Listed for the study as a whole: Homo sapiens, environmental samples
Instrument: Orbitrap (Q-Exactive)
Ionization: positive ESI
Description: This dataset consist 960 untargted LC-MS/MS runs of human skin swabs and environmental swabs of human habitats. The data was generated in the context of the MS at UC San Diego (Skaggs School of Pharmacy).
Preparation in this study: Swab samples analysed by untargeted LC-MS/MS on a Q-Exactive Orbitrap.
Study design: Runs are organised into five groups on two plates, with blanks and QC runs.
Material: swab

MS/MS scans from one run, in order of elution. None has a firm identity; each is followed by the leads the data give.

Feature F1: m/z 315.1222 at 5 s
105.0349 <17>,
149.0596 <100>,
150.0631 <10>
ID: [M+H]+ of C18H18O5; probably Diethylene glycol dibenzoate, O=C(OCCOCCOC(=O)c1ccccc1)c1ccccc1 or a near isomer. Confidence 0.89.
Peak assignments: 149.0596 C9H9O2+
Ranked candidates for C18H18O5 [M+H]+: Diethylene glycol dibenzoate, O=C(OCCOCCOC(=O)c1ccccc1)c1ccccc1 (42%); none of these (58%)

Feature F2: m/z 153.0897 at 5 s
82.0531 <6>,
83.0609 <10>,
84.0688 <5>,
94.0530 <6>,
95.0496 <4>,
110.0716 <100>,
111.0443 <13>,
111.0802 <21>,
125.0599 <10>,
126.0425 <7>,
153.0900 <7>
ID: Likely formula C9H12O2 ([M+H]+, ion C9H13O2+).

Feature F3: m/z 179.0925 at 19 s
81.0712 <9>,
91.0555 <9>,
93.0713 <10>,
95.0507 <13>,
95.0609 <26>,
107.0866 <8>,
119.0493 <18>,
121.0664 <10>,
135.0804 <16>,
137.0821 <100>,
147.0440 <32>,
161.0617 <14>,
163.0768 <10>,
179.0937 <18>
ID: Tentative composition C8H11N4O+. This scan alone may not settle the call. Confidence 0.78.
Peak assignments: 179.0937 precursor; 137.0821 C6H9N4+ loss of C2H2O; 95.0609 C5H7N2+ loss of C3H4N2O

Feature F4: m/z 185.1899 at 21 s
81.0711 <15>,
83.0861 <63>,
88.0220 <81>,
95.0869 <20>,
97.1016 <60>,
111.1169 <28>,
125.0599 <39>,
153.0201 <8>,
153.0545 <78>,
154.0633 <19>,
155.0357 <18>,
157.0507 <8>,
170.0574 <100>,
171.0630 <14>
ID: Likely formula C12H24O ([M+H]+, ion C12H25O+). Some main peaks are unassigned, so the spectrum may be mixed.

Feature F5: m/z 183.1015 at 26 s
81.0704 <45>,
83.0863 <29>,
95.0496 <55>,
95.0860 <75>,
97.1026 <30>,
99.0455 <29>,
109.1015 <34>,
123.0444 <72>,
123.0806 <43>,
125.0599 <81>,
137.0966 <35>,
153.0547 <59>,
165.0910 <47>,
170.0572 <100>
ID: Likely formula C10H14O3 ([M+H]+, ion C10H15O3+). Confidence 0.85.
Peak assignments: 165.0910 C10H13O2+ loss of H2O; 153.0547 C8H9O3+ loss of C2H6; 137.0966 C9H13O+ loss of CH2O2; 125.0599 C7H9O2+ loss of C3H6O; 123.0806 C8H11O+ loss of C2H4O2; 123.0444 C7H7O2+ loss of C3H8O; 109.1015 C8H13+ loss of C2H2O3; 95.0860 C7H11+ loss of C3H4O3; 95.0496 C6H7O+ loss of C4H8O2; 83.0863 C6H11+; 81.0704 C6H9+

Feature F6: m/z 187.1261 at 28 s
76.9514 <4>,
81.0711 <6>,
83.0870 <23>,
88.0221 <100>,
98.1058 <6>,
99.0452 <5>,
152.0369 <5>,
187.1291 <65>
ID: Formula candidates: C9H19N2S+ (38% of fragment height).

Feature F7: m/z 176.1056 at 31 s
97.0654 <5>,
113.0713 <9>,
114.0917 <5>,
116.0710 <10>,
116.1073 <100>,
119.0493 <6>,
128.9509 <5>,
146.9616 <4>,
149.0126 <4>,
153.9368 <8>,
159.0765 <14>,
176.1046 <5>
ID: Not annotated.

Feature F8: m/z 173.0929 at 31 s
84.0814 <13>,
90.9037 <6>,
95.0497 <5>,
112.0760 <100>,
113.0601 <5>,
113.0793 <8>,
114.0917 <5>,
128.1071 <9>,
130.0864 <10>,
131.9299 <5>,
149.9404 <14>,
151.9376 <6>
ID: Likely formula C7H12N2O3 ([M+H]+, ion C7H13N2O3+). Confidence 0.87.
Peak assignments: 130.0864 C6H12NO2+ loss of HNCO; 114.0917 C6H12NO+ loss of CHNO2; 113.0601 C6H9O2+ loss of CH4N2O; 112.0760 C6H10NO+ loss of CH3NO2; 95.0497 C6H7O+ loss of CH6N2O2; 84.0814 C5H10N+ loss of C2H3NO3

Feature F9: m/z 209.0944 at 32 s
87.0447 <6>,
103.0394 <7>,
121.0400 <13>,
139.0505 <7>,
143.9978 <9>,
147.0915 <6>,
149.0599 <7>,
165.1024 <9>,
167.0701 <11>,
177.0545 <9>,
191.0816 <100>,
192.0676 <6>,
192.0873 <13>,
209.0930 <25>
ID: Likely formula C10H12N2O3 ([M+H]+, ion C10H13N2O3+). Confidence 0.77.
Peak assignments: 209.0930 precursor; 191.0816 C10H11N2O2+ loss of H2O; 167.0701 C9H11O3+ loss of CH2N2; 165.1024 C9H13N2O+ loss of CO2; 149.0599 C9H9O2+ loss of CH4N2O; 147.0915 C9H11N2+ loss of CH2O3; 139.0505 C6H7N2O2+ loss of C4H6O; 121.0400 C6H5N2O+ loss of C4H8O2; 103.0394 C4H7O3+; 87.0447 C4H7O2+

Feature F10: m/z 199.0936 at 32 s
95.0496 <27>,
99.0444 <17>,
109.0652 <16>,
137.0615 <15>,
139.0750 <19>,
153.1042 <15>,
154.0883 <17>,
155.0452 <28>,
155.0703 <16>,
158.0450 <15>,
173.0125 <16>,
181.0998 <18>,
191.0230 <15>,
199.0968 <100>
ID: Tentative composition C10H15O4+.

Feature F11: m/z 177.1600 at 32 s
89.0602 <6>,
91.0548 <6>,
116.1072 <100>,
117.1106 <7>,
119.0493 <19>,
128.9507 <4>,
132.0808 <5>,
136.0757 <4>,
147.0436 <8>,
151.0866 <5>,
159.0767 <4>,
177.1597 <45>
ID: Small ions: 116.1072 C6H14NO+, 89.0602 C4H9O2+. Formula candidates: C8H21N2O2+ (36% of fragment height).

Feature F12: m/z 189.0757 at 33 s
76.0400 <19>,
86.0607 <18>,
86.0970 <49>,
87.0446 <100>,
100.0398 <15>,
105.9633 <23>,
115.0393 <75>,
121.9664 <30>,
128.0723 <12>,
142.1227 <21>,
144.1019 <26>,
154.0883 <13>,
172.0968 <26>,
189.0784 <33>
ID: Small ions: 115.0393 C5H7O3+, 87.0446 C4H7O2+, 86.0607 C4H8NO+.

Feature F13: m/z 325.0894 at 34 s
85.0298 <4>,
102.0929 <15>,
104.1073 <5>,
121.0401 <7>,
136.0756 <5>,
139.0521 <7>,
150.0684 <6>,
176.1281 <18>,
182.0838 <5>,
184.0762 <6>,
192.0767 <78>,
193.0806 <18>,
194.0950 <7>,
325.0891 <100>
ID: Tentative composition C13H18NaO8+. This scan alone may not settle the call. Confidence 0.84.

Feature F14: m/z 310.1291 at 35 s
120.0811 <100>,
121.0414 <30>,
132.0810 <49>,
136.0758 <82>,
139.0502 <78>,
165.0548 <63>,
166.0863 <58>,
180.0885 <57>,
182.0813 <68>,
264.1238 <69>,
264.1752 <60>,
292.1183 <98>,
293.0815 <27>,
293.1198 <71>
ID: Losses from the precursor: H2O to 292.1183, CH2O2 to 264.1238. Formula candidates: C15H20NO6+ (52% of fragment height). If right, neutral C15H19NO6, [M+H]+. Assuming C15H20NO6+: assigned ions: 292.1183 C15H18NO5+, 264.1238 C14H18NO4+, 182.0813 C9H12NO3+, 166.0863 C9H12NO2+, 165.0548 C9H9O3+, 136.0758 C8H10NO+, 132.0810 C9H10N+, 120.0811 C8H10N+.

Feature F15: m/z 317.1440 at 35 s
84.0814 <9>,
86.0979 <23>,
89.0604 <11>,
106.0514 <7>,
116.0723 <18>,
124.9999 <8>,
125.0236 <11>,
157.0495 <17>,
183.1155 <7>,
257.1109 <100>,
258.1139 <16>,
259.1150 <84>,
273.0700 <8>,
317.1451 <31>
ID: Small ions: 89.0604 C4H9O2+, 84.0814 C5H10N+.

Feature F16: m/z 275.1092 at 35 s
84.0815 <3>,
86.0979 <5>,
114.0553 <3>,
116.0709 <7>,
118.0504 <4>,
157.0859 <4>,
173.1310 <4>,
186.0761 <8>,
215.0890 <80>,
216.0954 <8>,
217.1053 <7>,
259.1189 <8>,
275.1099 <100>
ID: Tentative composition C10H20NaO7+. This scan alone may not settle the call. Confidence 0.62.
Peak assignments: 275.1099 precursor; 217.1053 C8H18NaO5+ loss of C2H2O2; 215.0890 C8H16NaO5+ loss of C2H4O2; 157.0859 C8H13O3+

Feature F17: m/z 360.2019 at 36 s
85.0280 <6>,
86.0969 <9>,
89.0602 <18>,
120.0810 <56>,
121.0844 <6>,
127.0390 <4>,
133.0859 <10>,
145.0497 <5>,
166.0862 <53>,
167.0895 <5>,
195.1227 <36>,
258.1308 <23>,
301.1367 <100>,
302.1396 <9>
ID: Tentative composition C17H30NO7+. This scan alone may not settle the call. Confidence 0.82.
Peak assignments: 195.1227 C8H19O5+; 166.0862 C9H12NO2+; 145.0497 C6H9O4+; 127.0390 C6H7O3+; 89.0602 C4H9O2+; 85.0280 C4H5O2+

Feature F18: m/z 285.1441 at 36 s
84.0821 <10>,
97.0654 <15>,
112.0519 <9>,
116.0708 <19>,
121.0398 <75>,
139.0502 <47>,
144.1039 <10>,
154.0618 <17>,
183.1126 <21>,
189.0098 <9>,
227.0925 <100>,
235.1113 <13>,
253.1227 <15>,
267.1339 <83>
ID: Losses from the precursor: H2O to 267.1339. Formula candidates: C13H21N2O5+ (57% of fragment height). If right, neutral C13H20N2O5, [M+H]+. Assuming C13H21N2O5+: fragments: 267.1339 C13H19N2O4+, 227.0925 C11H15O5+, 183.1126 C9H15N2O2+, 139.0502 C6H7N2O2+, 121.0398 C6H5N2O+, 116.0708 C5H10NO2+, 97.0654 C6H9O+.

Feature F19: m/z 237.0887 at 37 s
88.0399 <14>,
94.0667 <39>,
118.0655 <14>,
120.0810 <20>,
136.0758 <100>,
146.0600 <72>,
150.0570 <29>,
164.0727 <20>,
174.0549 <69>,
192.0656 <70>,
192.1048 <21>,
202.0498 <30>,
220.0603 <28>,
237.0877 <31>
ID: Probably not a sample metabolite as such: calcium adduct ion, CaC7H19NO5+. Confidence 0.56.

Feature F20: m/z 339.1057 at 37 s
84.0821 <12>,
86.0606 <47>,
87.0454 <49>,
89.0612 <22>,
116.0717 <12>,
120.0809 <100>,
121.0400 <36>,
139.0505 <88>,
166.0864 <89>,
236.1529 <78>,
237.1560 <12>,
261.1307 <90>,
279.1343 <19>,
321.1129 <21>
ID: Small ions: 139.0505 C6H7N2O2+, 120.0809 C8H10N+, 86.0606 C4H8NO+. Possible markers: 120.0809 (phenylalanine immonium).

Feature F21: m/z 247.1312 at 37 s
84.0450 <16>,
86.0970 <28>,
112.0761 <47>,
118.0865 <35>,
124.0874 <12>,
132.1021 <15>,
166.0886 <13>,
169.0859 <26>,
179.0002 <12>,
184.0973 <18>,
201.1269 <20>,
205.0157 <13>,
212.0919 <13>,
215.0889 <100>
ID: Losses from the precursor: CH2O2 to 201.1269. Small ions: 124.0874 C6H10N3+, 112.0761 C6H10NO+, 86.0970 C5H12N+, 84.0450 C4H6NO+. Possible markers: 86.0970 (leucine or isoleucine immonium), 84.0450 (glutamate or glutamine fragment).

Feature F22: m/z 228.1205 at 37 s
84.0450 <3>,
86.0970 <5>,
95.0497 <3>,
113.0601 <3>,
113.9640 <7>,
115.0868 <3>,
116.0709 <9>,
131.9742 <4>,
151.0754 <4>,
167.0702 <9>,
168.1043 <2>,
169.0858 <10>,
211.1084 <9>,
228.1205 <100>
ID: Tentative composition C9H19NNaO4+. Another ion of the same compound would help confirm this.

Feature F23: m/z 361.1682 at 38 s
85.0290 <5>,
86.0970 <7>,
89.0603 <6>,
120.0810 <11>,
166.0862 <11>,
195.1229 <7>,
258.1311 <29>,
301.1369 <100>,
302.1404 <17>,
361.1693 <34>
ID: Small ions: 120.0810 C8H10N+, 89.0603 C4H9O2+, 86.0970 C5H12N+.

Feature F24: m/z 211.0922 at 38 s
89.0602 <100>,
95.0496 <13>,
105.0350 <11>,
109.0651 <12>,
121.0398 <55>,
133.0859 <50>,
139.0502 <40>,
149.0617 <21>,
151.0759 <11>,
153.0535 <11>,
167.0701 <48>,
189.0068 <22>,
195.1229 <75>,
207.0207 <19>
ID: Small ions: 109.0651 C7H9O+, 95.0496 C6H7O+.

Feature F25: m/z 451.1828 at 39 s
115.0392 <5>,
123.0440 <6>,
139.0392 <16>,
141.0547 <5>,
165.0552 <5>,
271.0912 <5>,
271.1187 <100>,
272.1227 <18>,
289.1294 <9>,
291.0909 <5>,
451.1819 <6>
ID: Small ions: 141.0547 C7H9O3+, 139.0392 C7H7O3+, 123.0440 C7H7O2+.

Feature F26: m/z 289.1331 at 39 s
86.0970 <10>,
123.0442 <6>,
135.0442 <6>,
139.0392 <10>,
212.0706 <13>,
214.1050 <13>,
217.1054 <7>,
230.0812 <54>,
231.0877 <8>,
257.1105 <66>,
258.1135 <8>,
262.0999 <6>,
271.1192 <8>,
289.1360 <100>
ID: Small ions: 139.0392 C7H7O3+, 123.0442 C7H7O2+, 86.0970 C5H12N+. Possible markers: 86.0970 (leucine or isoleucine immonium).

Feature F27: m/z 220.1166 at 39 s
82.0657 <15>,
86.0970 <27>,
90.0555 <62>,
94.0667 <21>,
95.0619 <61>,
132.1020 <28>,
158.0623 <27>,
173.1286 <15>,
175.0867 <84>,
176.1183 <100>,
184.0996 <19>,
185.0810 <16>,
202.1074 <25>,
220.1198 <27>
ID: Tentative composition C9H18NO5+. Some main peaks are unassigned, so the spectrum may be mixed.

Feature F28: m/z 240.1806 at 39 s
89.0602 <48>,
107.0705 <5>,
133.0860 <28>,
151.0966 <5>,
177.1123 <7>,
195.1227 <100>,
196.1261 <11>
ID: Likely 3,6,9,12-Tetraoxatetradecan-1-ol, CCOCCOCCOCCOCCO (C10H22O5, [M+NH4]+). Likely class: Organooxygen compounds. Confidence 0.73.
Peak assignments: 195.1227 C8H19O5+ loss of C2H7N; 177.1123 C8H17O4+ loss of C2H9NO; 151.0966 C6H15O4+ (*OCCOCCOCCO); 107.0705 C4H11O3+ (*OCCOCCO); 89.0602 C4H9O2+
Ranked candidates for C10H22O5 [M+NH4]+: 3,6,9,12-Tetraoxatetradecan-1-ol, CCOCCOCCOCCOCCO (73%); none of these (27%)

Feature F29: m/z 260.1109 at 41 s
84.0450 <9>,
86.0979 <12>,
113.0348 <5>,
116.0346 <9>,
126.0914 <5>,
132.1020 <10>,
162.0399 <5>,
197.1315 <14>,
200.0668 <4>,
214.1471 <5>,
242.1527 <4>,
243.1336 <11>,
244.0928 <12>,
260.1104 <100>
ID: Tentative composition C9H19NNaO6+. Another ion of the same compound would help confirm this.
